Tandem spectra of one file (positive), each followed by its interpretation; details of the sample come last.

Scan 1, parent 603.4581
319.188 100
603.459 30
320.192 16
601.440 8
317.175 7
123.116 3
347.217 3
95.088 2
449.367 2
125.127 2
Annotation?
Ion formula probably C35H64NaO6+. (p = 0.56). Eluted at 547 s.
Ranked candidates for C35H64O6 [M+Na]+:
- 0.04 Longifolicin, CCCCCCCCCCCCCCC(O)C1CCC(C(O)CCC(O)CCCCCCCC2=CC(C)OC2=O)O1
- 0.04 Murisolin, CCCCCCCCCCCCC(O)C1CCC(C(O)CCCCCCCCCCC(O)CC2=CC(C)OC2=O)O1
- 0.03 Corossoline, CCCCCCCCCCCCC(O)C1CCC(C(O)CCCCC(O)CCCCCCCC2=CC(C)OC2=O)O1
- 0.89 something else
Peak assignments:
- m/z 319.188 C17H28NaO4+
- m/z 603.459 C35H64NaO6+ (precursor)

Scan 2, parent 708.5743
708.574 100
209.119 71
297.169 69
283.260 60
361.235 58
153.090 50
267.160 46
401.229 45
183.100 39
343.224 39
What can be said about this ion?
Not annotated. Eluted at 585 s.

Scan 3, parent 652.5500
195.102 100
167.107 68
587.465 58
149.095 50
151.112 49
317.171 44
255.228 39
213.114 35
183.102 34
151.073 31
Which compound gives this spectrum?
No annotation. Eluted at 590 s.

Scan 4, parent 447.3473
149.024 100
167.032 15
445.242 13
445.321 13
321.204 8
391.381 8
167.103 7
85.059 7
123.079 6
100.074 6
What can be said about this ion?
[M+H]+ of C28H46O4; a weak lead is Didecyl phthalate, CCCCCCCCCCOC(=O)c1ccccc1C(=O)OCCCCCCCCCC or something close to it. (p = 0.60). Eluted at 544 s.
Ranked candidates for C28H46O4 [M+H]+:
- 0.29 Didecyl phthalate, CCCCCCCCCCOC(=O)c1ccccc1C(=O)OCCCCCCCCCC
- 0.06 bis(2-propylheptyl) benzene-1,2-dicarboxylate, CCCCCC(CCC)COC(=O)c1ccccc1C(=O)OCC(CCC)CCCCC
- 0.03 CCCCC(C)CC(C)CCOC(=O)c1ccccc1C(=O)OCC(C)CCC(C)CC
- 0.62 something else
Peak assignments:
- m/z 149.024 C8H5O3+

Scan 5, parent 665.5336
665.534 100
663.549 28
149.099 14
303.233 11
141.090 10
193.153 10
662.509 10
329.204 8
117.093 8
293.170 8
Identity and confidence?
Unknown. Eluted at 595 s.

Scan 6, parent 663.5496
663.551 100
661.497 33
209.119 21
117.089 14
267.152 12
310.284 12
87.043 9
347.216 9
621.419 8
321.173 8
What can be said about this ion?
Fragments with one fitting formula: 87.043 C4H7O2+. Eluted at 576 s.

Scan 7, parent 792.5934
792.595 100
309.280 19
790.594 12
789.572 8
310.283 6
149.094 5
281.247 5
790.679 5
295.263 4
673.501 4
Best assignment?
Probably HexCer 38:2;O3, C44H83NO9, as [M+Na]+. Another ion of the same compound would help confirm this. (p = 0.77). Eluted at 568 s.
Peak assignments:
- m/z 149.094 C8H14NaO+
- m/z 281.247 C18H33O2+
- m/z 309.280 C20H37O2+
- m/z 792.595 C44H83NNaO9+ (precursor)

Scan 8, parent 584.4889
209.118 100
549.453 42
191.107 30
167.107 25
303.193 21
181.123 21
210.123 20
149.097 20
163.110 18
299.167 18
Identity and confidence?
Precursor loses H2O + NH3 to 549.453. Fragments with one fitting formula: 149.097 C10H13O+. Eluted at 558 s.

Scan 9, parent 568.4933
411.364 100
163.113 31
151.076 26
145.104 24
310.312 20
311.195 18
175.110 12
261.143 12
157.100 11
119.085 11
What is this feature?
Fragments with one fitting formula: 163.113 C11H15O+, 151.076 C9H11O2+, 119.085 C9H11+. Eluted at 553 s.

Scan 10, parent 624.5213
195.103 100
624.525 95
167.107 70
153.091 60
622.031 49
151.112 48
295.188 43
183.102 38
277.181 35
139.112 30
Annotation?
Ion formula probably C37H70NO6+. (p = 0.67). Eluted at 563 s.
Peak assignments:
- m/z 139.112 C9H15O+
- m/z 151.112 C10H15O+
- m/z 153.091 C9H13O2+
- m/z 167.107 C10H15O2+
- m/z 183.102 C10H15O3+
- m/z 195.103 C14H13N+•
- m/z 277.181 C17H25O3+
- m/z 624.525 C37H70NO6+ (precursor)

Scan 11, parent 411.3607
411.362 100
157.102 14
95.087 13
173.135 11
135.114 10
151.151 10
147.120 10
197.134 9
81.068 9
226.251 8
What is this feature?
Ion formula probably C29H47O+. A better scan would help confirm this. Eluted at 534 s.

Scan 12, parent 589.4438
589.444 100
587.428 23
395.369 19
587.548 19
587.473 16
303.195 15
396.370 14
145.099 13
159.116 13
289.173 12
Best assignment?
Ion formula probably C36H61O6+. A better scan would help confirm this. Eluted at 560 s.

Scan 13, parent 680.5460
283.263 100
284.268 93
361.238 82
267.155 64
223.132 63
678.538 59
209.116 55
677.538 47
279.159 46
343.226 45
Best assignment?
Ion formula probably C40H74NO7+. Eluted at 560 s.

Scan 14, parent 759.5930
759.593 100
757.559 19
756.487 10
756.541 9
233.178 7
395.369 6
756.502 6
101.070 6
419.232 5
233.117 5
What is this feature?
Fragments with one fitting formula: 101.070 C4H9N2O+. Eluted at 561 s.

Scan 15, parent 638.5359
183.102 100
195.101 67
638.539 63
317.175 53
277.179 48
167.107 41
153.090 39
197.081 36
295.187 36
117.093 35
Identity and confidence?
Ion formula probably C38H72NO6+. A better scan would help confirm this. Eluted at 582 s.

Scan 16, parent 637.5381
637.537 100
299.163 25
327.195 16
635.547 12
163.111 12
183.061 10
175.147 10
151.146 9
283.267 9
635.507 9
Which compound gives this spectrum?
Ion formula probably C39H73O6+. A better scan would help confirm this. Eluted at 591 s.

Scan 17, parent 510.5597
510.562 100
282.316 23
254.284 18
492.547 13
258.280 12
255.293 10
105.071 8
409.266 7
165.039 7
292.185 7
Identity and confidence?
Ion formula probably C34H72NO+. Eluted at 594 s.

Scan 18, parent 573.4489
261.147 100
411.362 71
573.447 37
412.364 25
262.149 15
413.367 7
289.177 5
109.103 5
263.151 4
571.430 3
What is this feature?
Ion formula probably C36H61O5+. A better scan would help confirm this. Eluted at 553 s.

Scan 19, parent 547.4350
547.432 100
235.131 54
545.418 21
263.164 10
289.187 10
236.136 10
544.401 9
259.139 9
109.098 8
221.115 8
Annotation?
Ion formula probably C34H59O5+. A better scan would help confirm this. Eluted at 558 s.

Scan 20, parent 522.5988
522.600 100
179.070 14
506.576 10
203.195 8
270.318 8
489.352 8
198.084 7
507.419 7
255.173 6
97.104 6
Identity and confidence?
Ion formula probably C36H76N+. A better scan would help confirm this. Eluted at 593 s.

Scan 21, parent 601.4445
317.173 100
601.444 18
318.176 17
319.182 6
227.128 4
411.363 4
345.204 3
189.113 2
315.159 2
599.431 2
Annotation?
Ion formula probably C37H61O6+. A better scan would help confirm this. (p = 0.78). Eluted at 540 s.
Peak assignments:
- m/z 227.128 C12H19O4+
- m/z 317.173 C19H25O4+
- m/z 601.444 C37H61O6+ (precursor)

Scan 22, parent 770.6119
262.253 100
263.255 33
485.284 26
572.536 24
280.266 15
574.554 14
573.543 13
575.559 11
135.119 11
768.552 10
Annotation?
C44H84NO9+; most likely C44H83NO9 as [M+H]+. No structure assigned. (p = 0.83). Eluted at 568 s.
Peak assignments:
- m/z 262.253 C18H32N+
- m/z 574.554 C38H72NO2+
- m/z 575.559 C42H71+

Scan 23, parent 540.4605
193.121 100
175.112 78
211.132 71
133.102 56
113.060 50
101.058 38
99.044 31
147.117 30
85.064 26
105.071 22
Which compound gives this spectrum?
Ion formula probably C32H62NO5+. (p = 0.58). Eluted at 546 s.
Peak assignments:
- m/z 85.064 C5H9O+
- m/z 99.044 C5H7O2+
- m/z 105.071 C8H9+
- m/z 113.060 C6H9O2+
- m/z 133.102 C10H13+
- m/z 147.117 C11H15+
- m/z 175.112 C12H15O+
- m/z 193.121 C12H17O2+
- m/z 211.132 C12H19O3+

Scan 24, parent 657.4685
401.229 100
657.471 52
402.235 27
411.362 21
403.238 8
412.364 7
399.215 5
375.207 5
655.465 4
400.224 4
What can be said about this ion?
C38H66NaO7+; most likely C38H66O7 as [M+Na]+. No structure assigned. A better scan would help confirm this. (p = 0.87). Eluted at 536 s.
Peak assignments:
- m/z 399.215 C22H32NaO5+
- m/z 401.229 C22H34NaO5+
- m/z 657.471 C38H66NaO7+ (precursor)

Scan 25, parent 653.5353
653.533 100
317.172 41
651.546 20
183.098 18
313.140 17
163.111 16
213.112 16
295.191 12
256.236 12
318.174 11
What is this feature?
No annotation. Eluted at 595 s.

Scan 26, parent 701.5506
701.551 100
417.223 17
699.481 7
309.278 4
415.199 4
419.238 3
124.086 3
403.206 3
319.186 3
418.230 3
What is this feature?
Ion formula probably C38H78NaO9+. Another ion of the same compound would help confirm this. Eluted at 550 s.

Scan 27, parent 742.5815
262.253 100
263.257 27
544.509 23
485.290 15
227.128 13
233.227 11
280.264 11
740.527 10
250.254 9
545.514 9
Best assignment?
C42H80NO9+; most likely C42H79NO9 as [M+H]+. No structure assigned. Likely class: Sphingolipids. (p = 0.97). Eluted at 538 s.
Peak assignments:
- m/z 227.128 C12H19O4+
- m/z 233.227 C17H29+
- m/z 250.254 C17H32N+
- m/z 262.253 C18H32N+
- m/z 280.264 C18H34NO+
- m/z 544.509 C36H66NO2+

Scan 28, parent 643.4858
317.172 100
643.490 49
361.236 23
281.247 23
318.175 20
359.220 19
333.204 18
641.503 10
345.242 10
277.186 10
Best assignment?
Unassigned. Eluted at 574 s.

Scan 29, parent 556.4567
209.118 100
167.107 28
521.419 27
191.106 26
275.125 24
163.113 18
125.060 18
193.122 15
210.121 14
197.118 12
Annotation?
Ion formula probably C32H62NO6+. (p = 0.58). Eluted at 534 s.
Peak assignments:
- m/z 125.060 C7H9O2+
- m/z 167.107 C10H15O2+
- m/z 191.106 C12H15O2+
- m/z 193.122 C12H17O2+
- m/z 197.118 C11H17O3+
- m/z 209.118 C12H17O3+
- m/z 521.419 C32H57O5+

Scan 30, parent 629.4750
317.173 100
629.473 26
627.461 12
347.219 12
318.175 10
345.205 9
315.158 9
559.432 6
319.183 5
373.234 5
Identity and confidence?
Ion formula probably C37H66NaO6+. Another ion of the same compound would help confirm this. (p = 0.69). Eluted at 561 s.
Peak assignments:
- m/z 347.219 C19H32NaO4+
- m/z 373.234 C21H34NaO4+
- m/z 629.473 C37H66NaO6+ (precursor)

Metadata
Source: Homo sapiens
Instrument: maXis
Material: face skin swab
Extract: methanol 100%
Time: lab visit
Clinical group: transplant recipients, chronic illness
Side: Left
Treatment: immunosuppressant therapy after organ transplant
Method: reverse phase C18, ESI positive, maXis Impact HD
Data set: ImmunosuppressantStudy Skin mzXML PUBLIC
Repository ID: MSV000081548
